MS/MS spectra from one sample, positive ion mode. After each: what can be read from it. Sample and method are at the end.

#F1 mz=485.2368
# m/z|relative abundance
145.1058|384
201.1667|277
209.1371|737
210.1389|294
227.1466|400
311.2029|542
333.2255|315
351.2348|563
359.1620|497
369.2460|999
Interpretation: Tentative composition C24H38O8P+. A better scan would help confirm this. Some main peaks are unassigned, so the spectrum may be mixed. It comes off at 4.5 min.

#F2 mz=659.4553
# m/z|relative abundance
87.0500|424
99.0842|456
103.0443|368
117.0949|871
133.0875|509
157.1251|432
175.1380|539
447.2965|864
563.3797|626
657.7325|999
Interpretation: No annotation. It comes off at 8.9 min.

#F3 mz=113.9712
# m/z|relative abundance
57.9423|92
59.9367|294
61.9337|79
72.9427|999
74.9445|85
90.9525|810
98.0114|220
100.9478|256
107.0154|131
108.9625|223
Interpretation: Reads as inorganic or metal-containing ion. (p = 0.80). It comes off at 12.3 min.

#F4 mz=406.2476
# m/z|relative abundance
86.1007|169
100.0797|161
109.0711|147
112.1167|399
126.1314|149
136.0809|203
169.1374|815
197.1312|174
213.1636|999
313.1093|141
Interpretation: Unassigned. It comes off at 4.1 min.

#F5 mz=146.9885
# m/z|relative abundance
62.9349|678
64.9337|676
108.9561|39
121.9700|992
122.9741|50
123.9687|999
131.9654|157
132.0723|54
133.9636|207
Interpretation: Reads as inorganic or metal-containing ion. (p = 0.80). It comes off at 12.2 min.

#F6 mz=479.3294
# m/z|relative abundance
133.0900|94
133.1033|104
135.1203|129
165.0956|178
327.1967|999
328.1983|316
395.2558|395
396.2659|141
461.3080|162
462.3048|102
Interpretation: Neutral losses: NH3 to 462.3048. It comes off at 7.7 min.

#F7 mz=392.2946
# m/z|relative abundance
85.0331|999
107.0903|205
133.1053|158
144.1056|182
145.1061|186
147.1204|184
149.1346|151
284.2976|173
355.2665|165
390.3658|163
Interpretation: No confident match or formula. It comes off at 6.0 min.

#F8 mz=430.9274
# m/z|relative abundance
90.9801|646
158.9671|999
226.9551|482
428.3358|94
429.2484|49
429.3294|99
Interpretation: Reads as inorganic or metal-containing ion. (p = 0.80). It comes off at 12.2 min.

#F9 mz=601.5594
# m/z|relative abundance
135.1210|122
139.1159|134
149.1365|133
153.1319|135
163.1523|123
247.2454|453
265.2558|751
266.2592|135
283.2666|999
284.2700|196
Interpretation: Candidate ion formulas, none certain: C40H73O3+ 0.25. It comes off at 7.3 min.

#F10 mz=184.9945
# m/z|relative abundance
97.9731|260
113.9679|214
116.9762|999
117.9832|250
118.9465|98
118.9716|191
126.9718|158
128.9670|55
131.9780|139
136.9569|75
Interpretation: Reads as inorganic or metal-containing ion. (p = 0.80). It comes off at 12.3 min.

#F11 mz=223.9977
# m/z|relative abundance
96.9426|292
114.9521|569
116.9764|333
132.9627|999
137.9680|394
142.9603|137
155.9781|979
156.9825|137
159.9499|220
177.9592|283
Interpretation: Reads as inorganic or metal-containing ion. (p = 0.80). It comes off at 12.3 min.

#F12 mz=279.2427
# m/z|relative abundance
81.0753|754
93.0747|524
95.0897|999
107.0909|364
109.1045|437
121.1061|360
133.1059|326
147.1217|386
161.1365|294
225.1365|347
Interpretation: No confident match or formula. It comes off at 5.8 min.

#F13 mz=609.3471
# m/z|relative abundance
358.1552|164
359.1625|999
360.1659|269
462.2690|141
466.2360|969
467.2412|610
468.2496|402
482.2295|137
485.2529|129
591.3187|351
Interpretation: Candidate ion formulas, none certain: C37H45N4O4+ 0.25. It comes off at 4.2 min.

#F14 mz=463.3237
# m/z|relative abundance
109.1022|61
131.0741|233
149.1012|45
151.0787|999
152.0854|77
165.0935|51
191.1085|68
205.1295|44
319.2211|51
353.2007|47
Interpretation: Tentative composition C29H44NaO3+. Some main peaks are unassigned, so the spectrum may be mixed. It comes off at 7.2 min.

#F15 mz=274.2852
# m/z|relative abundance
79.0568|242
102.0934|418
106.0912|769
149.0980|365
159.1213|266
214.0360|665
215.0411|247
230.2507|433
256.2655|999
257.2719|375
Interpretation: Not annotated. It comes off at 5.5 min.

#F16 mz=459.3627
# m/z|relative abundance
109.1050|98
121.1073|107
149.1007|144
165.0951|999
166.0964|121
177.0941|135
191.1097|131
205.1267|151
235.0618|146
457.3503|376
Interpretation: Candidate ion formulas, none certain: C25H51N2O3S+ 0.09. It comes off at 8.1 min.

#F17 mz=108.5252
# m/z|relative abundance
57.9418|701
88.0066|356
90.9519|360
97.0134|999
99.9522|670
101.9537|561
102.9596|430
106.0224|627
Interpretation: Reads as inorganic or metal-containing ion. (p = 0.80). It comes off at 12.3 min.

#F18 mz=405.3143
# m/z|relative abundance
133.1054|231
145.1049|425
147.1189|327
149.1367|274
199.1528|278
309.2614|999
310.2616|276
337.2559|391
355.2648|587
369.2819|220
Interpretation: Not annotated. It comes off at 6.8 min.

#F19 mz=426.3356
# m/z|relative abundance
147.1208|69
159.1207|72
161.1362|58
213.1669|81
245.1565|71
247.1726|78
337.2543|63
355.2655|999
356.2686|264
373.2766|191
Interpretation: Candidate ion formulas, none certain: C28H44NO2+ 0.11. It comes off at 5.4 min.

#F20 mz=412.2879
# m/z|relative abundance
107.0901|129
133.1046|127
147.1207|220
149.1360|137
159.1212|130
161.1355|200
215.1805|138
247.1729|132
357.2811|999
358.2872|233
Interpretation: Candidate ion formulas, none certain: C23H42NO3S+ 0.12. It comes off at 6.2 min.

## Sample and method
Source: Mus musculus
Acquired on: impact
Preparation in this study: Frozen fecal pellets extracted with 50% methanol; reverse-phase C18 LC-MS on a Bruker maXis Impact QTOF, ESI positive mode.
This injection: time: day 24 post-infection; method: LC-MS C18 positive ESI, maXis Impact; latitude and longitude as deposited: 32.84 N, 117.26 W; extract: 50% methanol; treatment: Trypanosoma cruzi infection (CL+Luc); health: Chagas disease (infected); infection phase: post; material: feces
Keywords: Chagas, fecal, Trypanosoma cruzi
